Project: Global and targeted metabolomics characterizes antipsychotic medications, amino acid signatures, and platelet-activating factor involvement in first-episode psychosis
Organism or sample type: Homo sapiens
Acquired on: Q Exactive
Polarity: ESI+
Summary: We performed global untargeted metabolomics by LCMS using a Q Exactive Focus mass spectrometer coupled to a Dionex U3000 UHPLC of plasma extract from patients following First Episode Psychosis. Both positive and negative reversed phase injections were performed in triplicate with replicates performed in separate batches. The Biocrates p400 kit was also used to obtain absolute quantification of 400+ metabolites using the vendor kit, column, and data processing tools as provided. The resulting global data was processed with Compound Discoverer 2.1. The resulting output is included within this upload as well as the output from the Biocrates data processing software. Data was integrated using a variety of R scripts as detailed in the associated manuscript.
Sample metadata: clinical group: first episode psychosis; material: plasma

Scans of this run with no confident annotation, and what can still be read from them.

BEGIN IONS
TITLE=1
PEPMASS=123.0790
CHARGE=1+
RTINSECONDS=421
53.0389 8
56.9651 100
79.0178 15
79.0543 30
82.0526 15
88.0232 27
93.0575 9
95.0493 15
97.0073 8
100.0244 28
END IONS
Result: Fragments with one fitting formula: 95.0493 C6H7O+, 79.0543 C6H7+, 79.0178 C5H3O+, 53.0389 C4H5+.

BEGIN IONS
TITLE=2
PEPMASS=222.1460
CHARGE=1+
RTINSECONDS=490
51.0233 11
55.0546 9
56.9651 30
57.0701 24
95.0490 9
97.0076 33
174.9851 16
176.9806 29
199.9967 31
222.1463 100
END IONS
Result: Fragments with one fitting formula: 57.0701 C4H9+, 55.0546 C4H7+.

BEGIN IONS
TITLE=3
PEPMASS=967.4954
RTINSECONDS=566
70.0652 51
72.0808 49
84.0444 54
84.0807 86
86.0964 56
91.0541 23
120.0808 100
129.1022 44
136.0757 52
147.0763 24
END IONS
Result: Fragments with one fitting formula: 147.0763 C5H11N2O3+, 136.0757 C8H10NO+, 129.1022 C6H13N2O+, 120.0808 C8H10N+, 91.0541 C7H7+, 86.0964 C5H12N+, 84.0807 C5H10N+, 84.0444 C4H6NO+, 72.0808 C4H10N+, 70.0652 C4H8N+.

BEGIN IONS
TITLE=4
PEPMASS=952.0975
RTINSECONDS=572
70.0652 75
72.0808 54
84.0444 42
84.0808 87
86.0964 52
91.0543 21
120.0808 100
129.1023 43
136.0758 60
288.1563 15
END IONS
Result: Fragments with one fitting formula: 136.0758 C8H10NO+, 129.1023 C6H13N2O+, 120.0808 C8H10N+, 91.0543 C7H7+, 86.0964 C5H12N+, 84.0808 C5H10N+, 84.0444 C4H6NO+, 72.0808 C4H10N+, 70.0652 C4H8N+.

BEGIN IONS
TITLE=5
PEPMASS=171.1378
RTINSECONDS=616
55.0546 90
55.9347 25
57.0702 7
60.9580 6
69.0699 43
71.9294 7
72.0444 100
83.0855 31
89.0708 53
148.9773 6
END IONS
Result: C10H19O2+; most likely C10H18O2 as [M+H]+. No structure assigned.

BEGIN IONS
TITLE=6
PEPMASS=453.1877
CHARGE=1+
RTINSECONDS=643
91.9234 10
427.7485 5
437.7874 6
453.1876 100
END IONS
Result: Best ion formula, uncertain: C24H30NaO7+. Another ion of the same compound would help confirm this.

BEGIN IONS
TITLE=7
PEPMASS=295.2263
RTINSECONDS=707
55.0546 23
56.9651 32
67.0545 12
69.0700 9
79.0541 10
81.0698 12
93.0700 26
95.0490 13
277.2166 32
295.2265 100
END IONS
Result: Neutral losses: H2O to 277.2166. Fragments with one fitting formula: 95.0490 C6H7O+, 93.0700 C7H9+, 81.0698 C6H9+, 79.0541 C6H7+, 69.0700 C5H9+, 67.0545 C5H7+, 55.0546 C4H7+.

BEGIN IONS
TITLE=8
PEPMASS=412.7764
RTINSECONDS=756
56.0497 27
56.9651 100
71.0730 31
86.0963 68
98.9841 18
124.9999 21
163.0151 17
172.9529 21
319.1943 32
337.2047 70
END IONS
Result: Fragments with one fitting formula: 86.0963 C5H12N+, 56.0497 C3H6N+.

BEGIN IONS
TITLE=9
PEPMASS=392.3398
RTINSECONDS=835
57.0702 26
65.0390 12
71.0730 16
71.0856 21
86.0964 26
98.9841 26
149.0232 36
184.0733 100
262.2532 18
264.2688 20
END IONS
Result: Fragments with one fitting formula: 86.0964 C5H12N+, 71.0856 C5H11+, 65.0390 C5H5+, 57.0702 C4H9+.

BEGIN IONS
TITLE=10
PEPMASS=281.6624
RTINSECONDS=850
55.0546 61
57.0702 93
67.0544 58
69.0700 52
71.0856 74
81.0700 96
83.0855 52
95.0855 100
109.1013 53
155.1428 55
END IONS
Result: Fragments with one fitting formula: 81.0700 C6H9+, 71.0856 C5H11+, 69.0700 C5H9+, 67.0544 C5H7+, 57.0702 C4H9+, 55.0546 C4H7+.

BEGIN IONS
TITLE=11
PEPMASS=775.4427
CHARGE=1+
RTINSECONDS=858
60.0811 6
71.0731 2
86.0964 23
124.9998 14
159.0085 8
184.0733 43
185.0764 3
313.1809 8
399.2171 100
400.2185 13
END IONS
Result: Fragments with one fitting formula: 86.0964 C5H12N+, 60.0811 C3H10N+.

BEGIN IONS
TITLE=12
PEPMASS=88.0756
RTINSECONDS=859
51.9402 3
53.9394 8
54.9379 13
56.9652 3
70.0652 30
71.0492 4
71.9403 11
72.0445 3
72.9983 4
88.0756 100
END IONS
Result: C4H10NO+; most likely C4H9NO as [M+H]+. No structure assigned.
